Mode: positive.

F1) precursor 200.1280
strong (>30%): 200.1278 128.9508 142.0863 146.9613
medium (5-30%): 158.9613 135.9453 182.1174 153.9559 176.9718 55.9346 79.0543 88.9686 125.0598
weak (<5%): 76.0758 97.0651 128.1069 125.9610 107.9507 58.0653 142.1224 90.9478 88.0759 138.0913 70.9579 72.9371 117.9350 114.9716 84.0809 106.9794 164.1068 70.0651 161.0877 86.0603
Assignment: Composition C10H18NO3+; not identified further. A better scan would help confirm this. Observed at 71 s.

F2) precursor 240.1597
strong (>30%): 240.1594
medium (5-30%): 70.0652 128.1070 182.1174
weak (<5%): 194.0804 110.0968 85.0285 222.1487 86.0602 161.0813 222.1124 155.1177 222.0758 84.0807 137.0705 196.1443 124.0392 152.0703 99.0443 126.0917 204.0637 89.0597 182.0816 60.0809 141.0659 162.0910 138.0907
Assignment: Ion C13H22NO3+, likely [M+H]+ of C13H21NO3; structure open. Observed at 70 s.
Fragment ions: 70.0652 = C4H8N+ (loss of C9H14O3); 84.0807 = C5H10N+ (loss of C8H12O3); 85.0285 = C4H5O2+ (loss of C9H17NO); 86.0602 = C4H8NO+ (loss of C9H14O2); 99.0443 = C5H7O2+ (loss of C8H15NO); 110.0968 = C7H12N+ (loss of C6H10O3); 124.0392 = C6H6NO2+ (loss of C7H16O); 128.1070 = C7H14NO+ (loss of C6H8O2); 152.0703 = C8H10NO2+ (loss of C5H12O); 182.1174 = C10H16NO2+ (loss of C3H6O); 222.1487 = C13H20NO2+ (loss of H2O); 240.1594 = C13H22NO3+ (precursor)

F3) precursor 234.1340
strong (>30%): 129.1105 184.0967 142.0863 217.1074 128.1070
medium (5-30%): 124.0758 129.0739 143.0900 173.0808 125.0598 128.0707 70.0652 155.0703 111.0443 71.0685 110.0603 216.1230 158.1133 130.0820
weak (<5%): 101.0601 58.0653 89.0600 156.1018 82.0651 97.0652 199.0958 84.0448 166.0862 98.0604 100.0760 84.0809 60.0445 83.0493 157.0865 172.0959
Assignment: Composition C10H20NO5+; not identified further. Observed at 73 s.
Fragment ions: 58.0653 = C3H8N+ (loss of C7H12O5); 70.0652 = C4H8N+ (loss of C6H12O5); 82.0651 = C5H8N+ (loss of C5H12O5); 89.0600 = C4H9O2+ (loss of C6H11NO3); 97.0652 = C6H9O+ (loss of C4H11NO4); 101.0601 = C5H9O2+ (loss of C5H11NO3); 110.0603 = C6H8NO+ (loss of C4H12O4); 111.0443 = C6H7O2+ (loss of C4H13NO3); 124.0758 = C7H10NO+ (loss of C3H10O4); 125.0598 = C7H9O2+ (loss of C3H11NO3); 128.0707 = C6H10NO2+ (loss of C4H10O3); 128.1070 = C7H14NO+ (loss of C3H6O4); 142.0863 = C7H12NO2+ (loss of C3H8O3); 155.0703 = C8H11O3+ (loss of C2H9NO2); 156.1018 = C8H14NO2+ (loss of C2H6O3); 173.0808 = C8H13O4+ (loss of C2H7NO); 184.0967 = C9H14NO3+ (loss of CH6O2); 216.1230 = C10H18NO4+ (loss of H2O); 217.1074 = C10H17O5+ (loss of NH3)

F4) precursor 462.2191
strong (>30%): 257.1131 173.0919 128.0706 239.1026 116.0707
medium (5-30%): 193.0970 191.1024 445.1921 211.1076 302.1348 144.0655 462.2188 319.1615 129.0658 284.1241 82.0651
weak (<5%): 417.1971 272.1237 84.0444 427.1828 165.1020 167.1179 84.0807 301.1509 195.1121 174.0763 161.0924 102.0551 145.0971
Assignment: Tentative composition C18H32N5O9+. Observed at 67 s.
Fragment ions: 82.0651 = C5H8N+; 116.0707 = C5H10NO2+; 128.0706 = C6H10NO2+; 129.0658 = C5H9N2O2+; 144.0655 = C6H10NO3+; 173.0919 = C7H13N2O3+; 191.1024 = C7H15N2O4+; 193.0970 = C10H13N2O2+; 211.1076 = C10H15N2O3+; 239.1026 = C11H15N2O4+; 257.1131 = C11H17N2O5+; 284.1241 = C12H18N3O5+ (loss of C6H14N2O4); 302.1348 = C12H20N3O6+ (loss of C6H12N2O3); 319.1615 = C12H23N4O6+ (loss of C6H9NO3); 445.1921 = C18H29N4O9+ (loss of NH3); 462.2188 = C18H32N5O9+ (precursor)
Chance of each structure for C18H31N5O9 [M+H]+: 11% CC(O)C(=O)NC(C)C(=O)NC(CCC(=O)NC(CCCC(N)C(=O)O)C(=O)O)C(N)=O (in silico); 89% something else

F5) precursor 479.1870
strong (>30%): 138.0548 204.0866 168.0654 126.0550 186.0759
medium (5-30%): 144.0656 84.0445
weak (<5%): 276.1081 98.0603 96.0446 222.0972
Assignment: [M+H-H2O]+ of C19H32N2O13; probably (NAG)(NAM)-None, CC(=O)NC1C(OC2C(CO)OC(O)C(NC(C)=O)C2OC(C)C(=O)O)OC(CO)C(O)C1O or a near isomer. Observed at 71 s.
Fragment ions: 84.0445 = C4H6NO+; 98.0603 = C5H8NO+; 126.0550 = C6H8NO2+; 138.0548 = C7H8NO2+; 144.0656 = C6H10NO3+; 168.0654 = C8H10NO3+; 186.0759 = C8H12NO4+; 204.0866 = C8H14NO5+; 276.1081 = C11H18NO7+
Chance of each structure: 48% (NAG)(NAM)-None, CC(=O)NC1C(OC2C(CO)OC(O)C(NC(C)=O)C2OC(C)C(=O)O)OC(CO)C(O)C1O as [M+H-H2O]+; 7% (NAG)(anNAM)-None, CC(=O)NC1C(OC2C3COC(O3)C(NC(C)=O)C2OC(C)C(=O)O)OC(CO)C(O)C1O as [M+H]+; 7% beta-MurNAc-(1->4)-GlcpNAc, CC(=O)NC1C(O)OC(CO)C(OC2OC(CO)C(O)C(OC(C)C(=O)O)C2NC(C)=O)C1O as [M+H-H2O]+; 3% CC(=O)NC1C(OC(=O)C(C)OC2C(O)C(CO)OC(O)C2NC(C)=O)OC(CO)C(O)C1O as [M+H-H2O]+; 35% something else

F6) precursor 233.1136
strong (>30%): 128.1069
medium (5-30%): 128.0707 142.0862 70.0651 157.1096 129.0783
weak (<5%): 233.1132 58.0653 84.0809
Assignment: Tentative composition C9H17N2O5+. Observed at 74 s.
Fragment ions: 70.0651 = C4H8N+ (loss of C5H9NO5); 128.0707 = C6H10NO2+ (loss of C3H7NO3); 128.1069 = C7H14NO+ (loss of C2H3NO4); 142.0862 = C7H12NO2+ (loss of C2H5NO3); 233.1132 = C9H17N2O5+ (precursor)
Chance of each structure for C9H16N2O5 [M+H]+: 10% 4-nitrooxybutyl (2S)-pyrrolidine-2-carboxylate, O=C(OCCCCO[N+](=O)[O-])C1CCCN1; 90% something else

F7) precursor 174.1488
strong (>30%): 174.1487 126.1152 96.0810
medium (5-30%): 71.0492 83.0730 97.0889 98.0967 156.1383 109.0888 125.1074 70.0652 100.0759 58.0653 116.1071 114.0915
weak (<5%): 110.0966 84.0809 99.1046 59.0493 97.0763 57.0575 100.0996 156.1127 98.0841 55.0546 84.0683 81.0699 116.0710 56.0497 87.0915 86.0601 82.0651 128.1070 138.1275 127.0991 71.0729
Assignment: Ion C9H20NO2+, likely [M+H]+ of C9H19NO2; structure open. A better scan would help confirm this. Observed at 67 s.
Fragment ions: 58.0653 = C3H8N+ (loss of C6H12O2); 59.0493 = C3H7O+ (loss of C6H13NO); 70.0652 = C4H8N+ (loss of C5H12O2); 71.0492 = C4H7O+ (loss of C5H13NO); 84.0809 = C5H10N+ (loss of C4H10O2); 96.0810 = C6H10N+ (loss of C3H10O2); 98.0967 = C6H12N+ (loss of C3H8O2); 100.0759 = C5H10NO+ (loss of C4H10O); 110.0966 = C7H12N+ (loss of C2H8O2); 114.0915 = C6H12NO+ (loss of C3H8O); 116.1071 = C6H14NO+ (loss of C3H6O); 156.1383 = C9H18NO+ (loss of H2O); 174.1487 = C9H20NO2+ (precursor)
Chance of each structure: 19% Triisopropanolamine, CC(O)CN(CC(C)O)CC(C)O as [M+H-H2O]+; 6% 1-(2,6-dimethylmorpholin-4-yl)propan-2-ol, CC(O)CN1CC(C)OC(C)C1 as [M+H]+; 75% something else

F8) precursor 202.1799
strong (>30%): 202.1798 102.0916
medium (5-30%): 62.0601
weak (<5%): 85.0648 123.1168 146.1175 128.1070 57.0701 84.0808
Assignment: [M+H]+ of C11H23NO2, probably 4-Hydroxy-1-(2-hydroxyethyl)-2,2,6,6-tetramethylpiperidine, CC1(C)CC(O)CC(C)(C)N1CCO. Class: Piperidines. Observed at 67 s.
Fragment ions: 62.0601 = C2H8NO+ (loss of C9H16O); 85.0648 = C5H9O+ (loss of C6H15NO); 102.0916 = C5H12NO+ (loss of C6H12O); 123.1168 = C9H15+ (loss of C2H9NO2); 146.1175 = C7H16NO2+ (loss of C4H8); 202.1798 = C11H24NO2+ (precursor)
Chance of each structure for C11H23NO2 [M+H]+: 78% 4-Hydroxy-1-(2-hydroxyethyl)-2,2,6,6-tetramethylpiperidine, CC1(C)CC(O)CC(C)(C)N1CCO; 4% 1-(2-hydroxyethyl)-2,2,5,6-tetramethylpiperidin-4-ol, CC1C(O)CC(C)(C)N(CCO)C1C; 4% 1-(2-hydroxyethyl)-2,2,5,5-tetramethylpiperidin-4-ol, CC1(C)CN(CCO)C(C)(C)CC1O; 14% something else

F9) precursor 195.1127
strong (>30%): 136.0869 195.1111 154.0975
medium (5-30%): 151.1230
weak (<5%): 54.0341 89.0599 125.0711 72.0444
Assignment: Tentative composition C10H15N2O2+. A better scan would help confirm this. Observed at 75 s.

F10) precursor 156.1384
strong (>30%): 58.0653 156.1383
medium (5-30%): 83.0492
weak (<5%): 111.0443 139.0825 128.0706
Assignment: [M+H]+ of C9H17NO, probably Triacetonamine, CC1(C)CC(=O)CC(C)(C)N1. Class: Piperidines. Observed at 70 s.
Fragment ions: 58.0653 = C3H8N+ (loss of C6H10O); 83.0492 = C5H7O+ (loss of C4H11N); 156.1383 = C9H18NO+ (precursor)
Chance of each structure for C9H17NO [M+H]+: 84% Triacetonamine, CC1(C)CC(=O)CC(C)(C)N1; 16% something else

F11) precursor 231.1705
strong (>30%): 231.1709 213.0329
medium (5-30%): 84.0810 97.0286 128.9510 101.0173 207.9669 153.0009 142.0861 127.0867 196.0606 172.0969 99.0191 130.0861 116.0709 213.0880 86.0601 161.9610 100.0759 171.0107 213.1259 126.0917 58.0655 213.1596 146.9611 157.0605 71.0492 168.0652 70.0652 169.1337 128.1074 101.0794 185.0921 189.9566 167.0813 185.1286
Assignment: Tentative composition C11H23N2O3+. A better scan would help confirm this. Observed at 66 s.

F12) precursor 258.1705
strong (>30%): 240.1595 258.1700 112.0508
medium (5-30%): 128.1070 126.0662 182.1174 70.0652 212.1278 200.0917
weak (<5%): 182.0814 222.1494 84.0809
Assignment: Ion C13H24NO4+, likely [M+H]+ of C13H23NO4; structure open. Observed at 69 s.
Fragment ions: 70.0652 = C4H8N+ (loss of C9H16O4); 128.1070 = C7H14NO+ (loss of C6H10O3); 182.1174 = C10H16NO2+ (loss of C3H8O2); 200.0917 = C9H14NO4+ (loss of C4H10); 212.1278 = C11H18NO3+ (loss of C2H6O); 240.1595 = C13H22NO3+ (loss of H2O); 258.1700 = C13H24NO4+ (precursor)

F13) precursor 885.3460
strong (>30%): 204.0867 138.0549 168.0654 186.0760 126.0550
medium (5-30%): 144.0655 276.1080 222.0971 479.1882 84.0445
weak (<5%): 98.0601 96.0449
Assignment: Small ions: 144.0655 C6H10NO3+, 84.0445 C4H6NO+. Observed at 71 s.

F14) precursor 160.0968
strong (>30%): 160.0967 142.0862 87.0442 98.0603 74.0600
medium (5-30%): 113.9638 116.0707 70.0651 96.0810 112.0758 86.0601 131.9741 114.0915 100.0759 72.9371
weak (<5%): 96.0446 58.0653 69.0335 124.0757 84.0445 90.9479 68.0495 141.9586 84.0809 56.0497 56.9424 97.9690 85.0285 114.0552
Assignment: [M+H-H2O]+ of C7H15NO4; probably CC(NCCCC(=O)O)C(O)O or a near isomer. Observed at 68 s.
Fragment ions: 58.0653 = C3H8N+ (loss of C4H6O3); 68.0495 = C4H6N+ (loss of C3H8O3); 69.0335 = C4H5O+ (loss of C3H9NO2); 70.0651 = C4H8N+ (loss of C3H6O3); 74.0600 = C3H8NO+ (loss of C4H6O2); 84.0445 = C4H6NO+ (loss of C3H8O2); 86.0601 = C4H8NO+ (loss of C3H6O2); 87.0442 = C4H7O2+ (loss of C3H7NO); 96.0446 = C5H6NO+ (loss of C2H8O2); 96.0810 = C6H10N+ (loss of CH2O2 + H2O); 98.0603 = C5H8NO+ (loss of C2H6O2); 100.0759 = C5H10NO+ (loss of C2H4O2); 112.0758 = C6H10NO+ (loss of CH4O2); 114.0915 = C6H12NO+ (loss of CH2O2); 116.0707 = C5H10NO2+ (loss of C2H4O); 124.0757 = C7H10NO+ (loss of 2 H2O); 142.0862 = C7H12NO2+ (loss of H2O); 160.0967 = C7H14NO3+ (precursor)
Chance of each structure for C7H15NO4 [M+H-H2O]+: 32% CC(NCCCC(=O)O)C(O)O; 68% something else

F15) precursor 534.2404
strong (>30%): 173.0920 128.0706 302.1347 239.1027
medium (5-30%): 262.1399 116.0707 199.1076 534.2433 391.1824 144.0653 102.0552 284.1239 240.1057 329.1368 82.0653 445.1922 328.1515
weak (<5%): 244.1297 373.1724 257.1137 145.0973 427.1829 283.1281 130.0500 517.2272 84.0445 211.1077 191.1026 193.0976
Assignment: Small ions: 173.0920 C7H13N2O3+, 144.0653 C6H10NO3+, 116.0707 C5H10NO2+, 102.0552 C4H8NO2+, 82.0653 C5H8N+. Observed at 72 s.

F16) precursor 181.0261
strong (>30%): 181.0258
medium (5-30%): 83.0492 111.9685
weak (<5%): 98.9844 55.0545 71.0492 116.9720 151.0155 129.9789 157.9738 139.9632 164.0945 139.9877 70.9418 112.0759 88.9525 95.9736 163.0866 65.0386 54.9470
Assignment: Likely inorganic or metal-containing ion. Observed at 74 s.

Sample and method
Organism listed for the study: Cyanobacteria
Acquired on: Q Exactive
Preparation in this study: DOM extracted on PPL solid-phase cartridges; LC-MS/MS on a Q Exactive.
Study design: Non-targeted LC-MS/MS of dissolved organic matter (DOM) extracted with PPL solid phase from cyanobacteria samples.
Extract: PPL solid phase extraction
Material: dissolved organic matter PPL extract
Data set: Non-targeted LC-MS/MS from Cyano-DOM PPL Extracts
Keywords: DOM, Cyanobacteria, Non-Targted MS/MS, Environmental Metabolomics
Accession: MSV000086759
